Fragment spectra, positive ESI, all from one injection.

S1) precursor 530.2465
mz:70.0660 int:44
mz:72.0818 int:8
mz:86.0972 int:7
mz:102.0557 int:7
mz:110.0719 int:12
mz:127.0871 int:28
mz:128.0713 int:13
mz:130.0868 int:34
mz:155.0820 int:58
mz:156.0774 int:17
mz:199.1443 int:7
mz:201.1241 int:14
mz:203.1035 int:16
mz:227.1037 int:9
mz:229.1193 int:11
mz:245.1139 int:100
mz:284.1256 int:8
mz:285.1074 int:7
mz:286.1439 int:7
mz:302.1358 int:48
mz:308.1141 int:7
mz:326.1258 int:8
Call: Ranked ion formulas (unconfirmed): C20H41N3O11P+, score 0.68. Top candidate: [M+H]+ of C20H40N3O11P. Assuming C20H41N3O11P+: fragments: 302.1358 C12H20N3O6+, 284.1256 C12H18N3O5+, 245.1139 C10H17N2O5+, 229.1193 C10H17N2O4+, 227.1037 C10H15N2O4+, 203.1035 C8H15N2O4+, 201.1241 C9H17N2O3+, 199.1443 C10H19N2O2+, 156.0774 C6H10N3O2+, 155.0820 C7H11N2O2+, 130.0868 C6H12NO2+, 128.0713 C6H10NO2+, 127.0871 C6H11N2O+, 110.0719 C5H8N3+, 102.0557 C4H8NO2+, 86.0972 C5H12N+, 72.0818 C4H10N+, 70.0660 C4H8N+. Eluted at 5.8 min.

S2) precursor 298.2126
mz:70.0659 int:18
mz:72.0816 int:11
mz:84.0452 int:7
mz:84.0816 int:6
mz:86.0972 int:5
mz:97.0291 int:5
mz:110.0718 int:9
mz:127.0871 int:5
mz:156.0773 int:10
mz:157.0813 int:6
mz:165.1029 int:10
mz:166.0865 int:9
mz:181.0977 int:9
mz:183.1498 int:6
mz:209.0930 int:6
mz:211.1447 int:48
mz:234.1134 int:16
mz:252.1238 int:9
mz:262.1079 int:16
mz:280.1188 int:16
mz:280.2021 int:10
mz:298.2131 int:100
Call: By mass alone: 165.1029 C9H13N2O+, 156.0773 C6H10N3O2+, 127.0871 C6H11N2O+, 110.0718 C5H8N3+, 97.0291 C5H5O2+, 86.0972 C5H12N+, 84.0816 C5H10N+, 84.0452 C4H6NO+, 72.0816 C4H10N+, 70.0659 C4H8N+. Commonly read as 110.0718 (histidine immonium), 70.0659 (proline immonium), though other structures fit. Eluted at 5.8 min.

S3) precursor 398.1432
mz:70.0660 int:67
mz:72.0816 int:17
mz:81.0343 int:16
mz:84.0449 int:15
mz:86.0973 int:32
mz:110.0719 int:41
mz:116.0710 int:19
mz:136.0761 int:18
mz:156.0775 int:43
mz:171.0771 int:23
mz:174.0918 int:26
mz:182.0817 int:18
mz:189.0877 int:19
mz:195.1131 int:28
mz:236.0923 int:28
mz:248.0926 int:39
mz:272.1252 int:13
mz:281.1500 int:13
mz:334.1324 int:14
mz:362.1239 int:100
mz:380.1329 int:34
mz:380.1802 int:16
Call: Losses from the precursor: 2 H2O to 362.1239, C6H10O5 to 236.0923. Ranked ion formulas (unconfirmed): C12H25N5O8P+, score 0.71; C17H21N5NaO5+, score 0.10. Top candidate: [M+H]+ of C12H24N5O8P. Assuming C12H25N5O8P+: main product ions: 362.1239 C12H21N5O6P+, 272.1252 C11H18N3O5+, 248.0926 C7H15N5O3P+, 236.0923 C6H15N5O3P+, 195.1131 C10H15N2O2+, 189.0877 C7H13N2O4+, 171.0771 C7H11N2O3+, 156.0775 C6H10N3O2+, 116.0710 C5H10NO2+, 110.0719 C5H8N3+, 86.0973 C5H12N+, 84.0449 C4H6NO+, 81.0343 C5H5O+, 72.0816 C4H10N+, 70.0660 C4H8N+. Eluted at 5.8 min.

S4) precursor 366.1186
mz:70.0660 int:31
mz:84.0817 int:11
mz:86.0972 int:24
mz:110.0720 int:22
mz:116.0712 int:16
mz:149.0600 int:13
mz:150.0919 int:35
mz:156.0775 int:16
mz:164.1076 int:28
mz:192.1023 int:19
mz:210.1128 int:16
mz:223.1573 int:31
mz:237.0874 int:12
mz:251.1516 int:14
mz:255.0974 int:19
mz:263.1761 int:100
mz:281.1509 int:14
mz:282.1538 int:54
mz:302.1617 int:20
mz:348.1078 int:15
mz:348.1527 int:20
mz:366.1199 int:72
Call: By mass alone: 164.1076 C10H14NO+, 156.0775 C6H10N3O2+, 150.0919 C9H12NO+, 116.0712 C5H10NO2+, 110.0720 C5H8N3+, 86.0972 C5H12N+, 84.0817 C5H10N+, 70.0660 C4H8N+. Commonly read as 110.0720 (histidine immonium), 86.0972 (leucine or isoleucine immonium), 70.0660 (proline immonium), though other structures fit. Eluted at 5.8 min.

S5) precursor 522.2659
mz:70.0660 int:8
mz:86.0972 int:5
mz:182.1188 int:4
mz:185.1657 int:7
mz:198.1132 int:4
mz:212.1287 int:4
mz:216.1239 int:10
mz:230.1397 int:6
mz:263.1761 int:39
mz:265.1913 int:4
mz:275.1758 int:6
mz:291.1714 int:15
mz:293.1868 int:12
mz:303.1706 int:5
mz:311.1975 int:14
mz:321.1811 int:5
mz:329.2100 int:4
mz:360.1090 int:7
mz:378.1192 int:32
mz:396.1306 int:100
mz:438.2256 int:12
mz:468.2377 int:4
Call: By mass alone: 86.0972 C5H12N+, 70.0660 C4H8N+. Eluted at 5.8 min.

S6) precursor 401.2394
mz:70.0660 int:100 = C4H8N+
mz:72.0817 int:52 = C4H10N+
mz:84.0451 int:12 = C4H6NO+
mz:84.0816 int:12 = C5H10N+
mz:86.0972 int:20 = C5H12N+
mz:98.0607 int:12 = C5H8NO+
mz:102.0557 int:12 = C4H8NO2+
mz:110.0719 int:20 = C5H8N3+
mz:116.0712 int:26 = C5H10NO2+
mz:126.0554 int:16 = C6H8NO2+
mz:128.0712 int:35 = C6H10NO2+
mz:130.0869 int:18 = C6H12NO2+
mz:144.1024 int:17 = C7H14NO2+
mz:156.0775 int:13 = C6H10N3O2+
mz:169.1340 int:55 = C9H17N2O+
mz:173.0927 int:27 = C7H13N2O3+
mz:197.1292 int:98 = C10H17N2O2+
mz:227.1034 int:15 = C10H15N2O4+ loss of C8H18N2O2
mz:229.1370 int:14
mz:245.1139 int:13 = C10H17N2O5+ loss of C8H16N2O
mz:269.1499 int:68 = C13H21N2O4+ loss of C5H12N2O2
mz:302.1724 int:40 = C13H24N3O5+ loss of C5H9NO
Call: Ion formula probably C18H33N4O6+. (p = 0.65). Eluted at 5.8 min.

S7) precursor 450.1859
mz:70.0660 int:14 = C4H8N+
mz:72.0816 int:8 = C4H10N+
mz:86.0973 int:14 = C5H12N+
mz:178.0869 int:100 = C10H12NO2+
mz:182.1181 int:10 = C10H16NO2+
mz:185.1656 int:13 = C10H21N2O+
mz:212.1292 int:10 = C11H18NO3+
mz:213.1603 int:9 = C11H21N2O2+
mz:216.1240 int:26 = C10H18NO4+
mz:224.0926 int:50 = C11H14NO4+
mz:230.1398 int:11 = C11H20NO4+
mz:234.1346 int:9 = C10H20NO5+
mz:263.1761 int:69 = C15H23N2O2+ loss of C4H6NNaO6
mz:267.1352 int:11 = C13H19N2O4+ loss of C6H10NNaO4
mz:275.1781 int:12
mz:291.1715 int:25 = C16H23N2O3+ loss of C3H6NNaO5
mz:293.1871 int:22 = C16H25N2O3+ loss of C3H4NNaO5
mz:311.1978 int:28 = C16H27N2O4+ loss of C3H2NNaO4
mz:366.2032 int:52 = C18H28N3O5+ loss of CHNaO3
mz:378.2022 int:10 = C17H29N3NaO5+ loss of C2O3
mz:396.2144 int:16
mz:450.1859 int:32 = precursor
Call: Ion formula probably C19H29N3NaO8+. This ion alone may not settle the call. (p = 0.58). Eluted at 5.8 min.

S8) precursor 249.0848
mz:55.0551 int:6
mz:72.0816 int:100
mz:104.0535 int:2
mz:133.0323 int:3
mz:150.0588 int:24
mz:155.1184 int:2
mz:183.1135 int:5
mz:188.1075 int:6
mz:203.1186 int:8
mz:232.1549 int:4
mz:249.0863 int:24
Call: By mass alone: 72.0816 C4H10N+, 55.0551 C4H7+. Eluted at 5.8 min.

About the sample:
Source given for the study: cereal vinegar sediment (food)
Mass spectrometer: Q Exactive HF-X
Run details: method: positive mode, HSS T3, Q Exactive HF-X; material: cereal vinegar sediment; extract: 80% methanol
Data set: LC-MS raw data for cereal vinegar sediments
